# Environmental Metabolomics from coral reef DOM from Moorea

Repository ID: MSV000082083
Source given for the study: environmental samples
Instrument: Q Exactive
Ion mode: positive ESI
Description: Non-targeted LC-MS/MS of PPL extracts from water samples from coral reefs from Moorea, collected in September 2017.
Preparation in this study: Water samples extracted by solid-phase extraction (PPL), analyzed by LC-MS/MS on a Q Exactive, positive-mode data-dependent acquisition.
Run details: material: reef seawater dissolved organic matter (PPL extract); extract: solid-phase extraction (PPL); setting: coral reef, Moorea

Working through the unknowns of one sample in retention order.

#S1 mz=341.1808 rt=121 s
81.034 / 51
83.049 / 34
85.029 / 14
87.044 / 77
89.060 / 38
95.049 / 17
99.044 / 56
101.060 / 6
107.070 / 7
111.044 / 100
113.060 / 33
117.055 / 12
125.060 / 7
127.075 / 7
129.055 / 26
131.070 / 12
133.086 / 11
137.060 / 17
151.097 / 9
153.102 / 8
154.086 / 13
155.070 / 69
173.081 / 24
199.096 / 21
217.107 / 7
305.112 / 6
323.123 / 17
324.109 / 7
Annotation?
Formula candidates: C14H29O9+ (score 0.83, explains 89%). The first would be C14H28O9 as [M+H]+. If C14H29O9+: assigned ions: 173.081 C8H13O4+, 155.070 C8H11O3+, 151.097 C6H15O4+, 137.060 C8H9O2+, 133.086 C6H13O3+, 131.070 C6H11O3+, 129.055 C6H9O3+, 127.075 C7H11O2+, 125.060 C7H9O2+, 117.055 C5H9O3+, 113.060 C6H9O2+, 111.044 C6H7O2+, 107.070 C4H11O3+, 101.060 C5H9O2+, 99.044 C5H7O2+, 95.049 C6H7O+, 89.060 C4H9O2+, 87.044 C4H7O2+, 85.029 C4H5O2+, 83.049 C5H7O+, 81.034 C5H5O+.

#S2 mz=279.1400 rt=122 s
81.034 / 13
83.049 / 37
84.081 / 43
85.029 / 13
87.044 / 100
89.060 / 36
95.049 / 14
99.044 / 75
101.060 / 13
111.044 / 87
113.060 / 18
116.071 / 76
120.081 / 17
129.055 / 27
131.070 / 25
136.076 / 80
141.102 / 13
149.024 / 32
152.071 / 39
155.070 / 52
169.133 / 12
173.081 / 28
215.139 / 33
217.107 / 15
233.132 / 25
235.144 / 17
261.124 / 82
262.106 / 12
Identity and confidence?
Small ions: 113.060 C6H9O2+, 111.044 C6H7O2+, 101.060 C5H9O2+, 99.044 C5H7O2+, 95.049 C6H7O+, 89.060 C4H9O2+, 87.044 C4H7O2+, 85.029 C4H5O2+, 83.049 C5H7O+, 81.034 C5H5O+.

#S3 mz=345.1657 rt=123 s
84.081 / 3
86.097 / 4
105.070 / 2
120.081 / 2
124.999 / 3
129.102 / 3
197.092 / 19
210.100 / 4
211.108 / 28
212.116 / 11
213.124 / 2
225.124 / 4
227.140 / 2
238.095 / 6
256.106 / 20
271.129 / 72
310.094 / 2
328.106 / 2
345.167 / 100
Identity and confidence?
Likely formula C15H24N2O7 ([M+H]+, ion C15H25N2O7+). Confidence 0.88.
Annotated peaks: 84.081 C5H10N+; 86.097 C5H12N+; 197.092 C9H13N2O3+ (loss of C6H12O4); 211.108 C10H15N2O3+ (loss of C5H10O4); 212.116 C10H16N2O3+•; 225.124 C11H17N2O3+ (loss of C4H8O4); 256.106 C11H16N2O5+•; 271.129 C12H19N2O5+ (loss of C3H6O2); 345.167 C15H25N2O7+ (precursor)

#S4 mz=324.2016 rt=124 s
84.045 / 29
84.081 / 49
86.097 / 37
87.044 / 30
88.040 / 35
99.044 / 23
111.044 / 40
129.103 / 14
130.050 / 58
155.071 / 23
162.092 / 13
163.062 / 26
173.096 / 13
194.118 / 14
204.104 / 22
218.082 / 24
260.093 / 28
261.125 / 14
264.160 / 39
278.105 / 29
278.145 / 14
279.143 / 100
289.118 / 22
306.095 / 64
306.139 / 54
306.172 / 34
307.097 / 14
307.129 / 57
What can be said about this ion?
Neutral losses: C2H7N to 279.143. Small ions: 129.103 C6H13N2O+, 111.044 C6H7O2+, 99.044 C5H7O2+, 88.040 C3H6NO2+, 87.044 C4H7O2+, 86.097 C5H12N+, 84.081 C5H10N+, 84.045 C4H6NO+.

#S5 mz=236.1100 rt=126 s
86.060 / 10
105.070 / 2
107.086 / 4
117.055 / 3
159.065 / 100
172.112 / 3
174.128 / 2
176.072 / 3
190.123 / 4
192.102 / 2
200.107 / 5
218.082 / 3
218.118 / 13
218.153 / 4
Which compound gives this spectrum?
Small ions: 86.060 C4H8NO+.

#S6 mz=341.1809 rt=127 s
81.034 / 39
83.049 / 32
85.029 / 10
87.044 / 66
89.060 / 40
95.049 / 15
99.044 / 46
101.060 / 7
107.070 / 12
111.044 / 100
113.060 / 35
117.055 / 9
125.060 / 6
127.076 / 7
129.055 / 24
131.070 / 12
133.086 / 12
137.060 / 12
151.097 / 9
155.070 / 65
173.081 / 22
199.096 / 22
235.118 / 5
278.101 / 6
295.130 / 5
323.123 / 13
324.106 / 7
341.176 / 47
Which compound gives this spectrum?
Ion formula probably C14H29O9+. Confidence 0.69.
Annotated peaks: 81.034 C5H5O+; 83.049 C5H7O+; 85.029 C4H5O2+; 87.044 C4H7O2+; 89.060 C4H9O2+; 95.049 C6H7O+; 99.044 C5H7O2+; 101.060 C5H9O2+; 107.070 C4H11O3+; 111.044 C6H7O2+; 113.060 C6H9O2+; 117.055 C5H9O3+; 125.060 C7H9O2+; 127.076 C7H11O2+; 129.055 C6H9O3+; 131.070 C6H11O3+; 133.086 C6H13O3+; 137.060 C8H9O2+; 151.097 C6H15O4+ (loss of C8H14O5); 155.070 C8H11O3+ (loss of C6H18O6); 173.081 C8H13O4+ (loss of C6H16O5); 235.118 C10H19O6+ (loss of C4H10O3)

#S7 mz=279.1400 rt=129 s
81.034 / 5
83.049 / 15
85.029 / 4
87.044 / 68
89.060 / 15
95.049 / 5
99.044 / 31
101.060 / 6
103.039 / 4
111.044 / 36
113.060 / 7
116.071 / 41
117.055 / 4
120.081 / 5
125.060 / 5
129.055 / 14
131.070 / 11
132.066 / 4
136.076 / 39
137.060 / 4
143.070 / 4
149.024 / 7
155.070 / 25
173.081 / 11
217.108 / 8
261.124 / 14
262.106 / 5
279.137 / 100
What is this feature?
Small ions: 137.060 C8H9O2+, 125.060 C7H9O2+, 113.060 C6H9O2+, 111.044 C6H7O2+, 101.060 C5H9O2+, 99.044 C5H7O2+, 95.049 C6H7O+, 89.060 C4H9O2+, 87.044 C4H7O2+, 85.029 C4H5O2+, 83.049 C5H7O+, 81.034 C5H5O+.

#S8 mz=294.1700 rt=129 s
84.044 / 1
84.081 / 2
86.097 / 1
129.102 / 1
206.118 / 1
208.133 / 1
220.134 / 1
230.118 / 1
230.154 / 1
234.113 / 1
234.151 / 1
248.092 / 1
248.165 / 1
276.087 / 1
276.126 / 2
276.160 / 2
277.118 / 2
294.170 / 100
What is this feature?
Ion formula probably C16H24NO4+. Confidence 0.74.
Annotated peaks: 84.044 C4H6NO+; 84.081 C5H10N+; 86.097 C5H12N+; 206.118 C12H16NO2+ (loss of C4H8O2); 208.133 C12H18NO2+ (loss of C4H6O2); 220.134 C13H18NO2+ (loss of C3H6O2); 230.118 C14H16NO2+ (loss of C2H8O2); 230.154 C15H20NO+ (loss of CH2O2 + H2O); 234.113 C13H16NO3+ (loss of C3H8O); 248.165 C15H22NO2+ (loss of CH2O2); 276.160 C16H22NO3+ (loss of H2O); 294.170 C16H24NO4+ (precursor)
